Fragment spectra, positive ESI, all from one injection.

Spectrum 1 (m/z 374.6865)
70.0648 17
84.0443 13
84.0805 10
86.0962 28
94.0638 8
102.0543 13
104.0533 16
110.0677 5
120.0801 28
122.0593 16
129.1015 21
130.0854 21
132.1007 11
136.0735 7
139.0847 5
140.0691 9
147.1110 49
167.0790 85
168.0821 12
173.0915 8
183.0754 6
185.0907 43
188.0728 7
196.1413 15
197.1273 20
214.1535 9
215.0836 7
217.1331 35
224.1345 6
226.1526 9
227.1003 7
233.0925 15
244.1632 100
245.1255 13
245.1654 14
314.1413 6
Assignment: Small ions: 102.0543 C4H8NO2+, 94.0638 C6H8N+, 86.0962 C5H12N+, 84.0805 C5H10N+, 84.0443 C4H6NO+, 70.0648 C4H8N+. Often a marker: 86.0962 (leucine or isoleucine immonium), 70.0648 (proline immonium); isomers are possible. Retention time: 183 s.

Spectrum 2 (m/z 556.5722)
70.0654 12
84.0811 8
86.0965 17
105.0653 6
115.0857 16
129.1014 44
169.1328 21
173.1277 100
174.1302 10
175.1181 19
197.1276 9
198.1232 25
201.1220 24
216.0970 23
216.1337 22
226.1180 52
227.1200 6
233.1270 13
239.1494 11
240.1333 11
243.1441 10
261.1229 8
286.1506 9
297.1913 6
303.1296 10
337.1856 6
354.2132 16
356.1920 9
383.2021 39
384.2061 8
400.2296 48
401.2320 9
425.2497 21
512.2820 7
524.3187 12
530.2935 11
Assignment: Small ions: 115.0857 C5H11N2O+, 105.0653 C3H9N2O2+, 86.0965 C5H12N+, 84.0811 C5H10N+, 70.0654 C4H8N+. Often a marker: 86.0965 (leucine or isoleucine immonium); isomers are possible. Retention time: 190 s.

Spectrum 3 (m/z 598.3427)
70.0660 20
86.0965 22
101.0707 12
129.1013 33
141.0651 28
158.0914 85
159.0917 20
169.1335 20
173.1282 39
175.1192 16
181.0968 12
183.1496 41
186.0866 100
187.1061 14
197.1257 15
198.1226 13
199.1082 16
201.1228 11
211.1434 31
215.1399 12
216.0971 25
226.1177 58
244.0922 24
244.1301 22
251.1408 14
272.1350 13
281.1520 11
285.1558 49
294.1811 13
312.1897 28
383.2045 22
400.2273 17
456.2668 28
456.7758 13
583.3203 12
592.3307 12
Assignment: Small ions: 169.1335 C9H17N2O+, 141.0651 C6H9N2O2+, 101.0707 C4H9N2O+, 86.0965 C5H12N+. Often a marker: 86.0965 (leucine or isoleucine immonium); isomers are possible. Retention time: 191 s.

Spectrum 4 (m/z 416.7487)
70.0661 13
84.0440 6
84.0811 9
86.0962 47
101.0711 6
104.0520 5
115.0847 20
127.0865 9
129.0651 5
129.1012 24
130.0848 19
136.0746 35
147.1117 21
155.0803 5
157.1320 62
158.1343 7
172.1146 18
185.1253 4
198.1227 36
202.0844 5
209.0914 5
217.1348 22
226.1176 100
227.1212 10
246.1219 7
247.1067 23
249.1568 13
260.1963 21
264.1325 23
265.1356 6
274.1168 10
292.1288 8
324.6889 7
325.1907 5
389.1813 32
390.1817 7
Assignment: Small ions: 147.1117 C6H15N2O2+, 127.0865 C6H11N2O+, 101.0711 C4H9N2O+, 86.0962 C5H12N+, 84.0811 C5H10N+, 84.0440 C4H6NO+. Often a marker: 86.0962 (leucine or isoleucine immonium); isomers are possible. Retention time: 186 s.

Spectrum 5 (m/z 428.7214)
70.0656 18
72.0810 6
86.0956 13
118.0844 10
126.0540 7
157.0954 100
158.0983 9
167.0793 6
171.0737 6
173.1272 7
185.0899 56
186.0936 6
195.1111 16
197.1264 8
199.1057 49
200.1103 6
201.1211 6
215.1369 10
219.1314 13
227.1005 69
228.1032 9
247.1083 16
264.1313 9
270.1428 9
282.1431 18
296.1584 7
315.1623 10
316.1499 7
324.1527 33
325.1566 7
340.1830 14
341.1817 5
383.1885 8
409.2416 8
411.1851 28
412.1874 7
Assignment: Small ions: 86.0956 C5H12N+, 72.0810 C4H10N+, 70.0656 C4H8N+. Often a marker: 70.0656 (proline immonium); isomers are possible. Retention time: 181 s.

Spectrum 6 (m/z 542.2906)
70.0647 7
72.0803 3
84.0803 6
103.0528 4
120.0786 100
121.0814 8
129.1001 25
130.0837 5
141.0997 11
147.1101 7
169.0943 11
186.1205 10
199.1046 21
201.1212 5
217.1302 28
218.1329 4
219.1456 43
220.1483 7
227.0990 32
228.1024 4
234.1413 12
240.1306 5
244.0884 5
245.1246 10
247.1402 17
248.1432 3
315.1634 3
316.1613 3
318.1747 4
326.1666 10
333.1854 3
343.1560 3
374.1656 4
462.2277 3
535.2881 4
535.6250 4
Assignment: Ion formula probably C23H40N7O8+. The call may need more than this one scan. Retention time: 226 s.
Annotated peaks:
70.0647 = C4H8N+
84.0803 = C5H10N+
169.0943 = C6H11N5O+•
199.1046 = C7H13N5O2+•

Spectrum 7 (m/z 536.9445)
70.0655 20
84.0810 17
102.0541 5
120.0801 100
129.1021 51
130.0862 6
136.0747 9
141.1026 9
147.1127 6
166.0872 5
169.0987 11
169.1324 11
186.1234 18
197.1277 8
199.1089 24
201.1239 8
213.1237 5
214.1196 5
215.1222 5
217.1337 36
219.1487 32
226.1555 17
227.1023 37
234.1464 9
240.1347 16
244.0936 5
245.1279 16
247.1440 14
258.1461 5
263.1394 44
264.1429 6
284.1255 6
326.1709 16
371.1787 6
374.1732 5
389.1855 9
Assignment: Small ions: 130.0862 C6H12NO2+, 84.0810 C5H10N+, 70.0655 C4H8N+. Often a marker: 84.0810 (lysine or pipecolate immonium), 70.0655 (proline immonium); isomers are possible. Retention time: 225 s.

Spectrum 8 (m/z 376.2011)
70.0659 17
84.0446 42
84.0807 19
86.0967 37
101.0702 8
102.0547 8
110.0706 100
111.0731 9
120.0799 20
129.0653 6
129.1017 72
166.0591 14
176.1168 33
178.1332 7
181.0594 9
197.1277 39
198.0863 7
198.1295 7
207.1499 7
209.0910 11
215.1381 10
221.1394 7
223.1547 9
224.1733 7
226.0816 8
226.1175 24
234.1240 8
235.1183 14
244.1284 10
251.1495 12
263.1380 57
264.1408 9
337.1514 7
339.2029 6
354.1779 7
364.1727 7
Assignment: Small ions: 102.0547 C4H8NO2+, 101.0702 C4H9N2O+, 86.0967 C5H12N+, 84.0807 C5H10N+, 84.0446 C4H6NO+. Often a marker: 86.0967 (leucine or isoleucine immonium), 84.0807 (lysine or pipecolate immonium), 84.0446 (glutamate or glutamine fragment); isomers are possible. Retention time: 190 s.

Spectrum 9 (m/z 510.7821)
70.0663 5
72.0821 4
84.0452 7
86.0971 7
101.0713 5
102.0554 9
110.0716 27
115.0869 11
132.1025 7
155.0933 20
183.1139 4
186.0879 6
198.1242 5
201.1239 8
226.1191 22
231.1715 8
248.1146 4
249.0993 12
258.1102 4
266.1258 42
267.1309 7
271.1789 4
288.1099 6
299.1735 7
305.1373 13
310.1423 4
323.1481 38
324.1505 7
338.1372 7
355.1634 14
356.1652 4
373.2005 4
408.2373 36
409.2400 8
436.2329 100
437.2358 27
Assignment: Small ions: 115.0869 C5H11N2O+, 102.0554 C4H8NO2+. Retention time: 195 s.

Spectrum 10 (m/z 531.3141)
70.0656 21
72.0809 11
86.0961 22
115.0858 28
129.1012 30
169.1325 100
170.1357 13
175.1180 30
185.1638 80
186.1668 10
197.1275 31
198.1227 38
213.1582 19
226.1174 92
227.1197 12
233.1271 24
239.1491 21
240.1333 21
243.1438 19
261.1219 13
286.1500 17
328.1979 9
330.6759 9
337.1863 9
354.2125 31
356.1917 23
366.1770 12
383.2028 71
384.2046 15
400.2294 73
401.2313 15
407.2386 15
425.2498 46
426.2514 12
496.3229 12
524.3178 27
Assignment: Small ions: 115.0858 C5H11N2O+, 86.0961 C5H12N+, 72.0809 C4H10N+, 70.0656 C4H8N+. Often a marker: 86.0961 (leucine or isoleucine immonium), 70.0656 (proline immonium); isomers are possible. Retention time: 189 s.

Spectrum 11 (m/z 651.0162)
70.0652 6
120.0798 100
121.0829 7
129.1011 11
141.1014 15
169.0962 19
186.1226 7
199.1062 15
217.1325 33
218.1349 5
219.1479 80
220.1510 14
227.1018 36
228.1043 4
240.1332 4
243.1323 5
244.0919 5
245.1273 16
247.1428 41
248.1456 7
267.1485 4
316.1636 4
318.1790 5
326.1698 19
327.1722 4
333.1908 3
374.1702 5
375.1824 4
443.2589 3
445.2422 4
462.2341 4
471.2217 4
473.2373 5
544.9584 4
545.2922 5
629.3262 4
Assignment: Small ions: 70.0652 C4H8N+. Retention time: 241 s.

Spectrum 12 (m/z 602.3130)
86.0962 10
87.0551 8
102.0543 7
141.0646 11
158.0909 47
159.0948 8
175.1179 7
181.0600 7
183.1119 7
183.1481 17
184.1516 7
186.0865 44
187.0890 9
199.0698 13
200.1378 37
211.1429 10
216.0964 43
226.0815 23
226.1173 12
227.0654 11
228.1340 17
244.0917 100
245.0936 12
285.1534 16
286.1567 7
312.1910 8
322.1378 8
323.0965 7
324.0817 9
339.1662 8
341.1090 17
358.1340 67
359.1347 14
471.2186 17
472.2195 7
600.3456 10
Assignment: Tentatively CC(C)CC(NC(=O)C(CC(C)C)NC(=O)C(CC(N)=O)NC(=O)C(CCC(=O)O)NC(=O)C(N)CC(N)=O)C(=O)O or a related isomer (C25H43N7O10, [M+H]+). A better scan would help confirm this. Retention time: 189 s.
Annotated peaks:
86.0962 = C5H12N+
87.0551 = C3H7N2O+
102.0543 = C4H8NO2+
141.0646 = C6H9N2O2+
158.0909 = C6H12N3O2+
175.1179 = C6H15N4O2+
181.0600 = C8H9N2O3+
183.1119 = C9H15N2O2+
183.1481 = C10H19N2O+
186.0865 = C7H12N3O3+
199.0698 = C8H11N2O4+
200.1378 = C9H18N3O2+
211.1429 = C11H19N2O2+
216.0964 = C8H14N3O4+
226.1173 = C10H16N3O3+
228.1340 = C10H18N3O3+
358.1340 = C13H20N5O7+
Chance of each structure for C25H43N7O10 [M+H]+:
CC(C)CC(NC(=O)C(CC(C)C)NC(=O)C(CC(N)=O)NC(=O)C(CCC(=O)O)NC(=O)C(N)CC(N)=O)C(=O)O (14%)
not listed (86%)

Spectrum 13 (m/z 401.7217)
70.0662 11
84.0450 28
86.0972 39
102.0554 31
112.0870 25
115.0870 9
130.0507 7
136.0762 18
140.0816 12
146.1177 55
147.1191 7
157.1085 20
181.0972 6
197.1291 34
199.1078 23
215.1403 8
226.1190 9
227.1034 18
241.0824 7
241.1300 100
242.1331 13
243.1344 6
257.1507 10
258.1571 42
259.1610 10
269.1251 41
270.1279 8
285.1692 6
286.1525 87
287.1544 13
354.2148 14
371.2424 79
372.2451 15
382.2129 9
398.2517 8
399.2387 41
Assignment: Small ions: 146.1177 C7H16NO2+, 102.0554 C4H8NO2+. Retention time: 195 s.

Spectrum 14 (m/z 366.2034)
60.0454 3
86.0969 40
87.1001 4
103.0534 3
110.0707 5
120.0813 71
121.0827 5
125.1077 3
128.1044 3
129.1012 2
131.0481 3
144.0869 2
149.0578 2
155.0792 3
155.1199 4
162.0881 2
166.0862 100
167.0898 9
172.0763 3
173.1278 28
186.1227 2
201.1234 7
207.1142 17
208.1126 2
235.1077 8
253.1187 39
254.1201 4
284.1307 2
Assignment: Ion C18H28N3O5+, likely [M+H]+ of C18H27N3O5; structure open. Retention time: 194 s.
Annotated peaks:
86.0969 = C5H12N+
110.0707 = C5H8N3+
166.0862 = C9H12NO2+
173.1278 = C8H17N2O2+
201.1234 = C9H17N2O3+
235.1077 = C12H15N2O3+
253.1187 = C15H15N3O+•
Chance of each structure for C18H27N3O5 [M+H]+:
Leu-Ser-Phe, CC(C)CC(N)C(=O)NC(CO)C(=O)NC(Cc1ccccc1)C(=O)O (21%)
Ile-Ser-Phe, CCC(C)C(N)C(=O)NC(CO)C(=O)NC(Cc1ccccc1)C(=O)O (9%)
not listed (70%)

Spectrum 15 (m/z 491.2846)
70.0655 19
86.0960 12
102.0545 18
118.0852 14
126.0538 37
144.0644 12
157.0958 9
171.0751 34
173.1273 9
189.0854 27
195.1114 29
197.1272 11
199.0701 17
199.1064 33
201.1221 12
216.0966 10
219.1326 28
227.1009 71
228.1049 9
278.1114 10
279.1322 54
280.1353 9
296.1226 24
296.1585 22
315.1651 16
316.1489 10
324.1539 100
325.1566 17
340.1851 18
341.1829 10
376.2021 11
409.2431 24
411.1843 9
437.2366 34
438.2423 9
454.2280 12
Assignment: Ion formula probably C25H39N4O6+. Retention time: 184 s.
Annotated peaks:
70.0655 = C4H8N+
86.0960 = C5H12N+
102.0545 = C4H8NO2+
118.0852 = C5H12NO2+
126.0538 = C6H8NO2+
144.0644 = C6H10NO3+
157.0958 = C7H13N2O2+
171.0751 = C7H11N2O3+
173.1273 = C8H17N2O2+
189.0854 = C7H13N2O4+
195.1114 = C10H15N2O2+
197.1272 = C10H17N2O2+
199.0701 = C8H11N2O4+
199.1064 = C9H15N2O3+
201.1221 = C9H17N2O3+
216.0966 = C8H14N3O4+
219.1326 = C9H19N2O4+
227.1009 = C10H15N2O4+
278.1114 = C13H16N3O4+
279.1322 = C14H19N2O4+
296.1226 = C13H18N3O5+
296.1585 = C14H22N3O4+
315.1651 = C13H23N4O5+
316.1489 = C13H22N3O6+
324.1539 = C15H22N3O5+
340.1851 = C16H26N3O5+
341.1829 = C20H25N2O3+
376.2021 = C23H26N3O2+
409.2431 = C20H33N4O5+ loss of C5H6O
437.2366 = C21H33N4O6+ loss of C4H6

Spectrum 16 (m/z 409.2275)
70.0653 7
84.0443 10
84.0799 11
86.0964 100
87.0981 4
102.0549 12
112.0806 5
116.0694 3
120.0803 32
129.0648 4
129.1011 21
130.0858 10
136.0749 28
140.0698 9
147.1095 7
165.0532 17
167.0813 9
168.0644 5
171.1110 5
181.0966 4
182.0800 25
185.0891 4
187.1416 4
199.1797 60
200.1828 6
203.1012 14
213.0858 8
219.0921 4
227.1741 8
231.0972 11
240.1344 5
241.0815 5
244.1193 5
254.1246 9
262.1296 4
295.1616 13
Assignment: Formula candidates: C16H33N4O8+ (96% of fragment height). Small ions: 130.0858 C6H12NO2+, 102.0549 C4H8NO2+, 86.0964 C5H12N+, 84.0799 C5H10N+, 84.0443 C4H6NO+, 70.0653 C4H8N+. Often a marker: 86.0964 (leucine or isoleucine immonium); isomers are possible. Retention time: 189 s.

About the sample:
Source: Mus musculus
Acquired on: impact
Study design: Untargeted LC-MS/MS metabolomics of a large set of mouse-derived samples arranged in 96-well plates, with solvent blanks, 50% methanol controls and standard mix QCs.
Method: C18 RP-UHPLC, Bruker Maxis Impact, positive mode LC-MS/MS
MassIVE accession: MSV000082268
